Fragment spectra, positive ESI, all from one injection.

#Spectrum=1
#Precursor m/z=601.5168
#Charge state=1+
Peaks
55.055 (75) "C4H7+"
57.071 (50) "C4H9+"
67.055 (314) "C5H7+"
69.070 (203) "C5H9+"
79.055 (71) "C6H7+"
81.070 (380) "C6H9+"
83.086 (93) "C6H11+"
93.070 (112) "C7H9+"
95.086 (349) "C7H11+"
97.102 (68) "C7H13+"
107.085 (70) "C8H11+"
109.101 (113) "C8H13+"
123.865 (50)
258.734 (48)
287.144 (44)
450.384 (44)
601.516 (1000) "precursor"
ID: C39H69O4+; most likely C39H70O5 as [M+H-H2O]+. No structure assigned. Retention 9.9 min.

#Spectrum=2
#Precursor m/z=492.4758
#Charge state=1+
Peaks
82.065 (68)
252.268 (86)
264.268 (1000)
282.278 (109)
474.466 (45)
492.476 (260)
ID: Composition C32H62NO2+; not identified further. Retention 9.9 min.

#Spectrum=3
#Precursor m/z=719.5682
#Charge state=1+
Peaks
59.061 (93) "C2H7N2+"
86.097 (111) "C5H12N+"
125.000 (41) "C2H6O4P+"
184.073 (1000) "C5H15NO4P+"
378.300 (77) "C23H40NO3+"
ID: C39H80N2O7P+; most likely C39H79N2O7P as [M+H]+. No structure assigned. Retention 10.0 min.

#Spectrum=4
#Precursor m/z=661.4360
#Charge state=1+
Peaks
57.071 (264) "C4H9+"
325.062 (100) "C18H14O4P+"
381.124 (395) "C22H22O4P+"
437.186 (579) "C26H30O4P+"
493.249 (735) "C30H38O4P+"
549.311 (573) "C34H46O4P+"
605.373 (370) "C38H54O4P+ (C4H8 lost)"
661.437 (1000) "precursor"
ID: Ion formula probably C42H62O4P+. Retention 10.0 min.
Chance of each structure for C42H61O4P [M+H]+: CC(C)(C)c1ccc(OP2(=O)Oc3c(cc(C(C)(C)C)cc3C(C)(C)C)-c3cc(C(C)(C)C)cc(C(C)(C)C)c3O2)c(C(C)(C)C)c1 (in silico), p=15%; other, p=85%

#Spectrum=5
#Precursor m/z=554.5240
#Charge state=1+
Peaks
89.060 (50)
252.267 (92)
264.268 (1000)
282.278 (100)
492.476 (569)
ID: Low-mass fragments fit 89.060 C4H9O2+. Ranked ion formulas (unconfirmed): C33H68N3O3+, score 0.13. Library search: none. Retention 10.0 min.

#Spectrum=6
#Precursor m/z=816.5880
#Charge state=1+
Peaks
86.097 (230) "C5H12N+"
125.000 (92)
146.981 (99) "C2H5NaO4P+"
184.073 (1000)
633.483 (44)
ID: Ion formula probably C46H84NNaO7P+. Retention 10.0 min.

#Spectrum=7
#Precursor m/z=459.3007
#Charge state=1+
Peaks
57.070 (171) "C4H9+"
235.051 (594) "C12H12O3P+"
291.113 (747)
347.176 (1000) "C20H28O3P+"
403.238 (552) "C24H36O3P+ (C4H8 lost)"
459.301 (139) "precursor"
ID: C28H44O3P+; most likely C28H43O3P as [M+H]+. No structure assigned. Retention 10.0 min.
Chance of each structure for C28H43O3P [M+H]+: bis(2,4-ditert-butylphenyl) hydrogen phosphite, CC(C)(C)c1ccc(OP(O)Oc2ccc(C(C)(C)C)cc2C(C)(C)C)c(C(C)(C)C)c1, p=49%; bis(3,5-ditert-butylphenyl) hydrogen phosphite, CC(C)(C)c1cc(OP(O)Oc2cc(C(C)(C)C)cc(C(C)(C)C)c2)cc(C(C)(C)C)c1, p=3%; bis(3,4-ditert-butylphenyl) hydrogen phosphite, CC(C)(C)c1ccc(OP(O)Oc2ccc(C(C)(C)C)c(C(C)(C)C)c2)cc1C(C)(C)C, p=3%; other, p=45%

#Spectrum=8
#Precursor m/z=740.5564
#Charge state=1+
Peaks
86.097 (156) "C5H12N+"
125.000 (81) "C2H6O4P+"
184.073 (1000) "C5H15NO4P+"
740.557 (112) "precursor"
ID: Likely the lipid PC O-34:4 (C42H78NO7P, [M+H]+). Retention 10.1 min.

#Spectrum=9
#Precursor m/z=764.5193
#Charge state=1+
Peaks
57.071 (123) "C4H9+"
67.055 (171) "C5H7+"
69.070 (54) "C5H9+"
71.086 (129) "C5H11+"
79.055 (141) "C6H7+"
81.070 (191) "C6H9+"
83.086 (73) "C6H11+"
85.102 (80) "C6H13+"
91.055 (212) "C7H7+"
93.070 (112) "C7H9+"
95.086 (200) "C7H11+"
105.070 (97) "C8H9+"
107.086 (49) "C8H11+"
109.101 (97) "C8H13+"
117.070 (99) "C9H9+"
119.086 (91) "C9H11+"
131.085 (107) "C10H11+"
133.101 (42) "C10H13+"
145.101 (53) "C11H13+"
184.073 (91) "C5H15NO4P+"
313.273 (50) "C19H37O3+"
623.502 (1000)
ID: Composition C43H75NO8P+; not identified further. Retention 10.1 min.

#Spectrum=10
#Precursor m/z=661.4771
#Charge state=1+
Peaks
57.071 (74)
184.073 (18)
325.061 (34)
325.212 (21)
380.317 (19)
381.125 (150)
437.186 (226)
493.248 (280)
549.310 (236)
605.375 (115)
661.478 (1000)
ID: Ion formula probably C41H66NaO5+. Another ion of the same compound would help confirm this. Some main peaks are unassigned, so the spectrum may be mixed. Retention 10.1 min.

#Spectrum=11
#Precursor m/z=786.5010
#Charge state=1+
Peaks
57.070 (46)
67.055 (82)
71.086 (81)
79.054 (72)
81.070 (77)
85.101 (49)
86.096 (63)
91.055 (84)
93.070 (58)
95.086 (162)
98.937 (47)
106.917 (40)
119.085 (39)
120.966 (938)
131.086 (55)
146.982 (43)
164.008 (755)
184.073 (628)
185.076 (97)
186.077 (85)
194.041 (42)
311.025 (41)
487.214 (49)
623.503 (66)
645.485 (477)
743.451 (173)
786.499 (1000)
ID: Neutral losses: C2H8NO4P to 645.485. Low-mass fragments fit 131.086 C10H11+, 95.086 C7H11+, 93.070 C7H9+, 91.055 C7H7+, 86.096 C5H12N+, 85.101 C6H13+, 81.070 C6H9+, 79.054 C6H7+, 71.086 C5H11+, 67.055 C5H7+. No confident formula. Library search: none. Retention 10.1 min.

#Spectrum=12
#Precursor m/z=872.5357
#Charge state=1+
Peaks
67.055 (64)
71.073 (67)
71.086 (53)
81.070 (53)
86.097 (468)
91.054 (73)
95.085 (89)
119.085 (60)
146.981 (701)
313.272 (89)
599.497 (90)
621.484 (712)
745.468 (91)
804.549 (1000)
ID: Low-mass fragments fit 119.085 C9H11+, 95.085 C7H11+, 91.054 C7H7+, 86.097 C5H12N+, 81.070 C6H9+, 71.086 C5H11+, 67.055 C5H7+. Possible markers: 86.097 (leucine or isoleucine immonium). No confident formula. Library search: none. Retention 10.2 min.

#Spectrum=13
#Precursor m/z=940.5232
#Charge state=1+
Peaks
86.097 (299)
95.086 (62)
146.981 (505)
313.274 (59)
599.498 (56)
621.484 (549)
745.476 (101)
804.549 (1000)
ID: Low-mass fragments fit 95.086 C7H11+, 86.097 C5H12N+. Possible markers: 86.097 (leucine or isoleucine immonium). No confident formula. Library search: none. Retention 10.2 min.

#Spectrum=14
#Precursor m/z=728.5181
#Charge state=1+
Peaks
57.070 (122) "C4H9+"
71.074 (52)
71.086 (100) "C5H11+"
81.070 (67) "C6H9+"
83.086 (51) "C6H11+"
85.101 (69) "C6H13+"
86.097 (463) "C5H12N+"
95.086 (131) "C7H11+"
109.101 (72) "C8H13+"
146.981 (1000) "C2H5NaO4P+"
184.073 (196)
523.472 (172)
545.450 (150)
669.449 (168) "C35H67NaO8P+ (C3H9N lost)"
728.519 (636) "precursor"
ID: C38H76NNaO8P+; most likely C38H76NO8P as [M+Na]+. No structure assigned. Likely class: Glycerophospholipids. Retention 10.2 min.

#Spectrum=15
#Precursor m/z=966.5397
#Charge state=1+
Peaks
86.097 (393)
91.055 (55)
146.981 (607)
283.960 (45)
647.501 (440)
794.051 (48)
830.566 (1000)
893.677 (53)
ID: Low-mass fragments fit 91.055 C7H7+, 86.097 C5H12N+. Possible markers: 86.097 (leucine or isoleucine immonium). No confident formula. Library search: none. Retention 10.2 min.

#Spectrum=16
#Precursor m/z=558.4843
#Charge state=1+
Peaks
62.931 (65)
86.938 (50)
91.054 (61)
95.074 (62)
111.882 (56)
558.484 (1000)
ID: Composition C34H65NNaO3+; not identified further. Another ion of the same compound would help confirm this. Retention 10.2 min.

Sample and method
Sample origin: Homo sapiens
Mass spectrometer: Q-Exactive HF
Study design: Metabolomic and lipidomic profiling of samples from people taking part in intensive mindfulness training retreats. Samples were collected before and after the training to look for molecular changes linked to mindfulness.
Run details: time: after training; treatment: after mindfulness training
Dataset: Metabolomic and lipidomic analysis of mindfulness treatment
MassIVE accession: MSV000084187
